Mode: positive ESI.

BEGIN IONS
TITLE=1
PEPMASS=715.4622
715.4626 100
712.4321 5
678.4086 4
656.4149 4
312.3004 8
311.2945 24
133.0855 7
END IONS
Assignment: Ranked ion formulas (unconfirmed): C38H67O12+, score 0.13. Eluted at 494 s.

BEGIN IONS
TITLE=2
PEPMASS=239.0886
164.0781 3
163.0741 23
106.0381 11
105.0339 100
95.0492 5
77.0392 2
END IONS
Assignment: No annotation. Eluted at 265 s.

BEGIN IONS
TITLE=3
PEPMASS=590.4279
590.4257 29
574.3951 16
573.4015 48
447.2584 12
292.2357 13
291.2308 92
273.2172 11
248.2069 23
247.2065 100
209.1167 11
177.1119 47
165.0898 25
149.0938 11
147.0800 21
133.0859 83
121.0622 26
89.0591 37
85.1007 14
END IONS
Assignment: Losses from the precursor: NH3 to 573.4015. Peaks explained: 291.2308 C19H31O2+, 247.2065 C17H27O+. [M+NH4]+ of C31H56O9; a weak lead is CCCCCCCCCc1ccc(OCCOCCOCCOCCOCCOCCOCCOCCO)cc1 or something close to it. Eluted at 427 s.
Chance of each structure for C31H56O9 [M+NH4]+: CCCCCCC(C)(C)c1ccc(OCCOCCOCCOCCOCCOCCOCCOCCO)cc1: 19% | CCCCCCCCCc1ccc(OCCOCCOCCOCCOCCOCCOCCOCCO)cc1: 19% | something else: 62%

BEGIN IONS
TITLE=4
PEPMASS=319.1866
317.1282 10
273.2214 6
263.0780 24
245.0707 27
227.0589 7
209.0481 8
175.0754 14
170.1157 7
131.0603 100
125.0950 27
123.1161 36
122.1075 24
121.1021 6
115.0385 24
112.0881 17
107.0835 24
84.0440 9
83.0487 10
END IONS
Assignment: C14H27N2O6+; most likely C14H23NO6 as [M+NH4]+. No structure assigned. Class: Fatty Acyls. Another ion of the same compound would help confirm this. Eluted at 349 s.

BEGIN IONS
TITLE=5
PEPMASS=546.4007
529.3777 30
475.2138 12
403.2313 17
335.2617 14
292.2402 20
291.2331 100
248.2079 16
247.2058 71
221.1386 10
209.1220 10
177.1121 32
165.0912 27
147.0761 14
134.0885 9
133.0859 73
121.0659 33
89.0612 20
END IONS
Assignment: [M+NH4]+ of C29H52O8; a weak lead is CCCCCCCCCc1ccc(OCCOCCOCCOCCOCCOCCOCCO)cc1 or something close to it. Eluted at 428 s.
Chance of each structure for C29H52O8 [M+NH4]+: CCCCCCCCCc1ccc(OCCOCCOCCOCCOCCOCCOCCO)cc1: 21% | CCCCCCC(C)(C)c1ccc(OCCOCCOCCOCCOCCOCCOCCO)cc1: 17% | something else: 62%

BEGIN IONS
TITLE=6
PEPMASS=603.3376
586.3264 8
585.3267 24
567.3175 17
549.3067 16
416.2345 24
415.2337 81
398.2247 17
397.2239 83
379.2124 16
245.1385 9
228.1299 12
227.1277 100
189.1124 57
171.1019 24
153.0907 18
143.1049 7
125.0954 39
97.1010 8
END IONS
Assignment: Losses from the precursor: H2O to 585.3267, 2 H2O to 567.3175, 3 H2O to 549.3067. Ion formula probably C30H51O12+. Eluted at 350 s.

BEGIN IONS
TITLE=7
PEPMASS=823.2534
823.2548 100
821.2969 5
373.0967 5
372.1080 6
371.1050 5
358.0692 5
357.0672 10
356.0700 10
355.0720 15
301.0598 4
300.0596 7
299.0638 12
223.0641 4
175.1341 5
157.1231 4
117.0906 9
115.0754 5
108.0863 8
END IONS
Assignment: Low-mass fragments fit 157.1231 C9H17O2+. Eluted at 600 s.

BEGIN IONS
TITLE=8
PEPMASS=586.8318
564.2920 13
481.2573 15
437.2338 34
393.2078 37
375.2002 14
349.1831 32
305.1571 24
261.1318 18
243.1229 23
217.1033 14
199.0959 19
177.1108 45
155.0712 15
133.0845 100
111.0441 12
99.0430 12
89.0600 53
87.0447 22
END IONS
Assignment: Low-mass fragments fit 89.0600 C4H9O2+, 87.0447 C4H7O2+. Eluted at 225 s.

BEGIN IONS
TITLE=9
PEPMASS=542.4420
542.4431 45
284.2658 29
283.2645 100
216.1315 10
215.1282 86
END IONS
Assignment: Ion formula probably C31H60NO6+. Eluted at 470 s.
Chance of each structure for C31H60NO6 [M]+: CCCCCCCCCCCCCCCC(=O)OCC[N+](C)(C)CCOC(=O)CCCCCCCC(=O)O (in silico): 15% | something else: 85%

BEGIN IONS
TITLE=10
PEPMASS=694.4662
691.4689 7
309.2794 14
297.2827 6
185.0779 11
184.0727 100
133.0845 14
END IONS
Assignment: Main product ions: 309.2794 C20H37O2+, 184.0727 C5H15NO4P+. Tentatively the lipid PS 29:0 (C35H68NO10P, [M+H]+). Eluted at 464 s.

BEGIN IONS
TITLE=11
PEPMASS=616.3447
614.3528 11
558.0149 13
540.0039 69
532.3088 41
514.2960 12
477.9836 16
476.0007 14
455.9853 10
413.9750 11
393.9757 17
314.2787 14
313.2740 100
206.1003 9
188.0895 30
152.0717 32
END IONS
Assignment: Ion formula probably C27H55NO12P+. The call may need more than this one scan. Eluted at 379 s.

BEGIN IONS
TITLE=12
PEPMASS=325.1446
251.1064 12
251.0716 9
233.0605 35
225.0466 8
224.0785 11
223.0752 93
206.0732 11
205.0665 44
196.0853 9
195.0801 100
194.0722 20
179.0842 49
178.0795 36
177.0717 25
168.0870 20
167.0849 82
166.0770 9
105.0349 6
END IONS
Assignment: Losses from the precursor: C6H10O4 to 179.0842. C20H21O4+; most likely C20H20O4 as [M+H]+. No structure assigned. Eluted at 395 s.
Chance of each structure for C20H20O4 [M+H]+: diethyl (E)-2,3-diphenylbut-2-enedioate, CCOC(=O)C(=C(C(=O)OCC)c1ccccc1)c1ccccc1: 34% | something else: 66%

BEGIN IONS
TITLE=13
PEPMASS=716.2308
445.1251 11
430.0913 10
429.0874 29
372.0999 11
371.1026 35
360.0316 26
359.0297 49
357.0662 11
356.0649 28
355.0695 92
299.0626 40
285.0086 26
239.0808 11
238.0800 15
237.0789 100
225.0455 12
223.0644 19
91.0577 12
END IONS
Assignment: Likely siloxane background ion. Eluted at 619 s.

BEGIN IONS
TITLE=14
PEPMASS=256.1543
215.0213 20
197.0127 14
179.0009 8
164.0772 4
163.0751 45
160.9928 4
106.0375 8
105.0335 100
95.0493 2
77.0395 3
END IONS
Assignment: C13H22NO4+; most likely C13H18O4 as [M+NH4]+. No structure assigned. Eluted at 278 s.

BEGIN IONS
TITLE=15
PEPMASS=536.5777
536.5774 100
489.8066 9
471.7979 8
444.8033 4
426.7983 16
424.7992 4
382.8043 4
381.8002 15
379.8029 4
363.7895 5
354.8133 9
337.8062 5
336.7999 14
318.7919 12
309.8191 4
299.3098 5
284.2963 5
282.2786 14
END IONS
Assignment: Likely inorganic or metal-containing ion. Eluted at 721 s.

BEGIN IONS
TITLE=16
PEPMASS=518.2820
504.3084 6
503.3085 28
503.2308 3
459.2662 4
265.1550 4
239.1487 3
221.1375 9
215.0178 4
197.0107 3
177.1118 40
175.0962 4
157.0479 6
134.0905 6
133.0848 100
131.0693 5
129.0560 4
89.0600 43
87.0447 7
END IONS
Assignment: Low-mass fragments fit 89.0600 C4H9O2+, 87.0447 C4H7O2+. Eluted at 192 s.

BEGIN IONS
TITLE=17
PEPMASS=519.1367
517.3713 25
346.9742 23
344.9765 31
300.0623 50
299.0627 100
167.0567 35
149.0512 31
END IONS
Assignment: Likely siloxane background ion. Eluted at 610 s.

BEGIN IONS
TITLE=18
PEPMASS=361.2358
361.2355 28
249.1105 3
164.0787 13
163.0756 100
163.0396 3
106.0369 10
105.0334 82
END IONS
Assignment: Ion formula probably C20H34NaO4+. Eluted at 404 s.

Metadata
Organism: Leptospira
Mass spectrometer: maXis
Study design: Three Leptospira strains were grown in two media, a minimal medium and a medium with vitamin B12, to compare their metabolite profiles. Blanks and standard mixes were run alongside the cultures.
Sample metadata: method: C18 LC-MS/MS positive mode, maXis; strain: Manilae; medium: minimal medium
Project: Leptospira-media-test
Accession: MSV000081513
